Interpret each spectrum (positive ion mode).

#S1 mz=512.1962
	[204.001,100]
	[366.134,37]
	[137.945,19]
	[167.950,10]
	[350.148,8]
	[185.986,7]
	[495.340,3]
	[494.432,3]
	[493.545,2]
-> Ion formula C20H34NO14+; adduct and structure open. A better scan would help confirm this. Much of the strong signal is not assigned to this ion. It comes off at 2808 s.

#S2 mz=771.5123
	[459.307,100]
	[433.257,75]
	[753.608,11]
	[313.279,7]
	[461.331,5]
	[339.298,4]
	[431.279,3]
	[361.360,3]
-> C40H77NaO10P+; most likely C40H77O10P as [M+Na]+. No structure assigned. Likely class: Glycerophospholipids. A better scan would help confirm this. It comes off at 2828 s.

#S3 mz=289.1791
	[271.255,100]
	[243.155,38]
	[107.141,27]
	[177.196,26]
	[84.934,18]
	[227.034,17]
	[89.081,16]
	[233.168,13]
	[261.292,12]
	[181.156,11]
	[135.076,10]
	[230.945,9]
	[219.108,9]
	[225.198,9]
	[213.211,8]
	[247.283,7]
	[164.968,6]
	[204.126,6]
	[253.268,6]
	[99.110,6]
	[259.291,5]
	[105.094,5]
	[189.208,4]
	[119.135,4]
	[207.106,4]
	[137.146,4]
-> Tentative composition C18H25O3+. A better scan would help confirm this. Much of the strong signal is not assigned to this ion. It comes off at 2775 s.

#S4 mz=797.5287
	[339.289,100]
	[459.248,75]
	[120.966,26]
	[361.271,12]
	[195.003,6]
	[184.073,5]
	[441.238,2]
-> Tentative composition C42H79NaO10P+. It comes off at 2839 s.
Peaks:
459.248: C21H41NaO7P+
361.271: C21H38NaO3+
339.289: C21H39O3+
195.003: C3H9NaO6P+

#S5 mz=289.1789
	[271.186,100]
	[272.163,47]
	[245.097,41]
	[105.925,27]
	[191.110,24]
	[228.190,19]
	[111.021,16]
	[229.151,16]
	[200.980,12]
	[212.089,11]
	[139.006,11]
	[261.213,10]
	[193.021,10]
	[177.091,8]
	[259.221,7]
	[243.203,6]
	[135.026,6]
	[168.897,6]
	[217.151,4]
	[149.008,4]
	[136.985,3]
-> Tentative composition C18H25O3+. A better scan would help confirm this. Much of the strong signal is not assigned to this ion. It comes off at 2841 s.

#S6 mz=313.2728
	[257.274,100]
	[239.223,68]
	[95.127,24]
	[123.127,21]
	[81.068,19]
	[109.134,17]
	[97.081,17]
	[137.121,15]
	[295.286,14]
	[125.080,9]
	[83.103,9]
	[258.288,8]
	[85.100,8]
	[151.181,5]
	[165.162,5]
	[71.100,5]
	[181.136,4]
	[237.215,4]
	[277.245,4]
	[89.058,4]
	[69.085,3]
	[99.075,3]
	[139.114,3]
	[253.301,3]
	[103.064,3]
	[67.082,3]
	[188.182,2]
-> Ion formula C19H37O3+; adduct and structure open. A better scan would help confirm this. Much of the strong signal is not assigned to this ion. It comes off at 2819 s.

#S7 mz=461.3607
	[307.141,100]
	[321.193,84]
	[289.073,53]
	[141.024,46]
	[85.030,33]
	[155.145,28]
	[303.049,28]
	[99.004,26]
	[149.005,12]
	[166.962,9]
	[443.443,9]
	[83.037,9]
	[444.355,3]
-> Ion formula C29H49O4+; adduct and structure open. A better scan would help confirm this. Much of the strong signal is not assigned to this ion. It comes off at 2827 s.

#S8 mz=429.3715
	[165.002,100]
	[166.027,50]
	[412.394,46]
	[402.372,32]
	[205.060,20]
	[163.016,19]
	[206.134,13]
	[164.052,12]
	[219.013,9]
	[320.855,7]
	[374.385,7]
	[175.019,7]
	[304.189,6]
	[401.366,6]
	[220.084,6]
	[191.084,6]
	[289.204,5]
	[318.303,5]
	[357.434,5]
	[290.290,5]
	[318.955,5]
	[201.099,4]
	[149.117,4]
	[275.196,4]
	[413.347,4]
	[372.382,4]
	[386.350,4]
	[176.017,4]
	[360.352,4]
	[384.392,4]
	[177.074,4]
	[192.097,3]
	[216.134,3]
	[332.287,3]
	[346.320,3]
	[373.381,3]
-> Ion formula C29H49O2+; adduct and structure open. A better scan would help confirm this. Much of the strong signal is not assigned to this ion. It comes off at 2787 s.

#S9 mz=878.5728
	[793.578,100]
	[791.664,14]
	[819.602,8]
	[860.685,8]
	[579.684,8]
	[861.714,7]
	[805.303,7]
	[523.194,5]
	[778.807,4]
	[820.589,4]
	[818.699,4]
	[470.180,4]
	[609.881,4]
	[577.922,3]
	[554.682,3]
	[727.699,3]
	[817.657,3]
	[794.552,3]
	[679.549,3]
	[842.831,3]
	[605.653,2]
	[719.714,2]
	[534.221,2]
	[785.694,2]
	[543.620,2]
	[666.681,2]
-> Tentative composition C45H85NO13P+. This ion alone may not settle the call. It comes off at 2812 s.

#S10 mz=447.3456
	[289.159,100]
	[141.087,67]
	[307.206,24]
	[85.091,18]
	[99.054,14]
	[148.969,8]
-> Tentative composition C28H47O4+. A better scan would help confirm this. Much of the strong signal is not assigned to this ion. It comes off at 2830 s.

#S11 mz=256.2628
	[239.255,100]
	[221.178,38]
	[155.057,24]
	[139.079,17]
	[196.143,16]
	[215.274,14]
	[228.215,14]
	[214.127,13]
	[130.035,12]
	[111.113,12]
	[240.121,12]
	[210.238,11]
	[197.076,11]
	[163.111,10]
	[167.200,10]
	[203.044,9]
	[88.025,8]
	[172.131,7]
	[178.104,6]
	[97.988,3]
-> Ion formula C16H34NO+; adduct and structure open. A better scan would help confirm this. Much of the strong signal is not assigned to this ion. It comes off at 2831 s.

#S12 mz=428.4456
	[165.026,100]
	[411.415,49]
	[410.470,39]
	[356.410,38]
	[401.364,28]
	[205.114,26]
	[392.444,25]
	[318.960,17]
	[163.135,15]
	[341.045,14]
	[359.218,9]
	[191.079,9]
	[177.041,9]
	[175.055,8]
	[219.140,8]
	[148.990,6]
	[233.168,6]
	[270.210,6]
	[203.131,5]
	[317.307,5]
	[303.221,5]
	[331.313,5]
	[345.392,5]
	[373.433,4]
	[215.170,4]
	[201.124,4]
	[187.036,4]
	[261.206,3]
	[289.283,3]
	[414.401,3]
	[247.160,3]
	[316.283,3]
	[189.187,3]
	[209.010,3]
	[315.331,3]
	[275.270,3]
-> Ion formula C27H58NO2+; adduct and structure open. A better scan would help confirm this. It comes off at 2778 s.

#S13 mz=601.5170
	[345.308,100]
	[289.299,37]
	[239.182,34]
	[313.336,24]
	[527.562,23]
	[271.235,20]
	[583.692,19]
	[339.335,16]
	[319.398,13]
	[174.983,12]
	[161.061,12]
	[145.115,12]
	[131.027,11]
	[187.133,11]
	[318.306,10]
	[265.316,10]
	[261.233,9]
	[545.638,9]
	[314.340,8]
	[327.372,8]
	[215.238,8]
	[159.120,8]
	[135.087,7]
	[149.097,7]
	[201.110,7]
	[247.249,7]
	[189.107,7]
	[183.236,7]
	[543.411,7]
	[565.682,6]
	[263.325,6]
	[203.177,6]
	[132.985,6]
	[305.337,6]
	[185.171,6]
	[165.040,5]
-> Tentative composition C39H69O4+. Much of the strong signal is not assigned to this ion. It comes off at 2783 s.

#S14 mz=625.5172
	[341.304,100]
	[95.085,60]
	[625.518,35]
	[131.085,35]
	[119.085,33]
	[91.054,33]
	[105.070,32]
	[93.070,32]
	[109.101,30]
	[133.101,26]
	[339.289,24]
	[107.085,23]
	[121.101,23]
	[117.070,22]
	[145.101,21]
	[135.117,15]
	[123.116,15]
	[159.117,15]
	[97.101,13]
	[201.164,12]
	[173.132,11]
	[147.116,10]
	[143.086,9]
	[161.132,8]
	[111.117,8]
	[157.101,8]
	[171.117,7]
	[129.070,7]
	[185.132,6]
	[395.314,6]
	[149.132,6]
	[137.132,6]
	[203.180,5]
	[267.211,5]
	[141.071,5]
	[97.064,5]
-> Tentative composition C41H69O4+. It comes off at 2816 s.
Peaks:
625.518: precursor
395.314: C24H43O4+
341.304: C21H41O3+
339.289: C21H39O3+
267.211: C20H27+
203.180: C15H23+
201.164: C15H21+
185.132: C14H17+
173.132: C13H17+
171.117: C13H15+
161.132: C12H17+
159.117: C12H15+
157.101: C12H13+
149.132: C11H17+
147.116: C11H15+
145.101: C11H13+
143.086: C11H11+
137.132: C10H17+
135.117: C10H15+
133.101: C10H13+
131.085: C10H11+
129.070: C10H9+
123.116: C9H15+
121.101: C9H13+
119.085: C9H11+
117.070: C9H9+
111.117: C8H15+
109.101: C8H13+
107.085: C8H11+
105.070: C8H9+
97.101: C7H13+
97.064: C6H9O+
95.085: C7H11+
93.070: C7H9+
91.054: C7H7+

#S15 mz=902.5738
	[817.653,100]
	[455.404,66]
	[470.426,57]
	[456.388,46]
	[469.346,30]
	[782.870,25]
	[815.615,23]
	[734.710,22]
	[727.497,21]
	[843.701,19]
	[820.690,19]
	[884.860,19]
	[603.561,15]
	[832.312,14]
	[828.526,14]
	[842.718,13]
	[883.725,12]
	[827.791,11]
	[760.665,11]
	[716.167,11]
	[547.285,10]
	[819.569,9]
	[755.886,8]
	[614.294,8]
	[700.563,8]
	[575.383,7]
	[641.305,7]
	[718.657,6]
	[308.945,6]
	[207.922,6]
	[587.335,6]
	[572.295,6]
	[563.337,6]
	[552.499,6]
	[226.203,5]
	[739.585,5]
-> Tentative composition C47H85NO13P+. This ion alone may not settle the call. It comes off at 2832 s.

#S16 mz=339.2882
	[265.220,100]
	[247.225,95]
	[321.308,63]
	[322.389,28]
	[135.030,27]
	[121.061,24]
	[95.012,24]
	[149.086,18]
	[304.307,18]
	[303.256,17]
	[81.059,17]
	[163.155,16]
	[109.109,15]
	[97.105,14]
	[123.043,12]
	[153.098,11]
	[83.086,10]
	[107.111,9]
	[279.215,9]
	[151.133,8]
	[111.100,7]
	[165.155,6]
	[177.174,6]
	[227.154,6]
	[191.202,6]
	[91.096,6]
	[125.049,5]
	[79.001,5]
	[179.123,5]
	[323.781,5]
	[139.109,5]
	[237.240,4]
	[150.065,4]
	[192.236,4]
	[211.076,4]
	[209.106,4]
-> Tentative composition C21H39O3+. Much of the strong signal is not assigned to this ion. It comes off at 2810 s.

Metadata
Species: Homo sapiens
MS platform: LTQ Orbitrap Velos
Run details: material: Calu-3 2B4 cells; time: 7 hours; treatment: mock infection; method: lipidomics, positive mode
Dataset: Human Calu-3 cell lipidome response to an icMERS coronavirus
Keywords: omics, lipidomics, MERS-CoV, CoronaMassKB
